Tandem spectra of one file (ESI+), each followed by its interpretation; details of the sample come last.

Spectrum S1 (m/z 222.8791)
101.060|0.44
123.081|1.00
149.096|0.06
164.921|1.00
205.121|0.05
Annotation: No confident match or formula. RT = 51 s

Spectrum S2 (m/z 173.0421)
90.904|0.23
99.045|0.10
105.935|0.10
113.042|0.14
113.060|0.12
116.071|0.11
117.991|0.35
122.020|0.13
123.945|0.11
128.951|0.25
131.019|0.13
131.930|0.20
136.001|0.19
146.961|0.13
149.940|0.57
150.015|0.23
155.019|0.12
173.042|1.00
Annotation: Not annotated. RT = 38 s

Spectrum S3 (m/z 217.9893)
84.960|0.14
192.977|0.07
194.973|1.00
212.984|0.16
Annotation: Likely inorganic or metal-containing ion. RT = 32 s

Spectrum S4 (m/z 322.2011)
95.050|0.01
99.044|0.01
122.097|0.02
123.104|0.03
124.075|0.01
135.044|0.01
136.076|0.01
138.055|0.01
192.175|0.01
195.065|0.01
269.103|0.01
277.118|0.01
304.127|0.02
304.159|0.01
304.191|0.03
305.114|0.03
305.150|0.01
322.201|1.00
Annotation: Mass differences fit H2O to 304.191. Best ion formula, uncertain: C18H28NO4+. RT = 122 s

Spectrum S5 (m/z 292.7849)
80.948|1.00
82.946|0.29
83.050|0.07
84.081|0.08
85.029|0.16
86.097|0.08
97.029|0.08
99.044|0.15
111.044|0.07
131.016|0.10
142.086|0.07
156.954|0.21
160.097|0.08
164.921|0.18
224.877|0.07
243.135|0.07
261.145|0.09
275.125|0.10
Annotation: Likely inorganic or metal-containing ion. This scan alone may not settle the call. RT = 37 s

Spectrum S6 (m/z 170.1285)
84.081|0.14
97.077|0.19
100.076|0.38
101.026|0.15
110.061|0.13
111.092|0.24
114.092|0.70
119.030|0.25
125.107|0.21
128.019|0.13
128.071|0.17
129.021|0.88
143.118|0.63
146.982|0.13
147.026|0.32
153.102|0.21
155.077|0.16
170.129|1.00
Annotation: Mass differences fit NH3 to 153.102, HCN to 143.118, CH3NO to 125.107. Likely formula C8H15N3O ([M+H]+, ion C8H16N3O+). RT = 30 s

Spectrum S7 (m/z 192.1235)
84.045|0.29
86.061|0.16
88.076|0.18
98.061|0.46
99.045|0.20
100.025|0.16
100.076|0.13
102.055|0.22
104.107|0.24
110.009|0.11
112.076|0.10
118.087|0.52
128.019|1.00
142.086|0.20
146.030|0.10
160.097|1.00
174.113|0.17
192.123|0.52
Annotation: Mass differences fit H2O to 174.113, CH4O to 160.097. Likely formula C8H17NO4 ([M+H]+, ion C8H18NO4+). RT = 39 s

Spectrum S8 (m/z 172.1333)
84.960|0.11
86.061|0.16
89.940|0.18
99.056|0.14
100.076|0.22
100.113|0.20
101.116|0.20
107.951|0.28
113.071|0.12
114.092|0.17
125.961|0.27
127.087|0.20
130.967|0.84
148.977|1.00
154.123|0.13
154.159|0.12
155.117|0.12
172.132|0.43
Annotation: Mass differences fit H2O to 154.123. Best ion formula, uncertain: C9H18NO2+. Much of the strong signal is not assigned to this ion. RT = 29 s

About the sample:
Source given for the study: environmental samples
Instrument: Q Exactive
Method: positive mode
Extract: PPL solid-phase extraction
Material: seawater dissolved organic matter
Project: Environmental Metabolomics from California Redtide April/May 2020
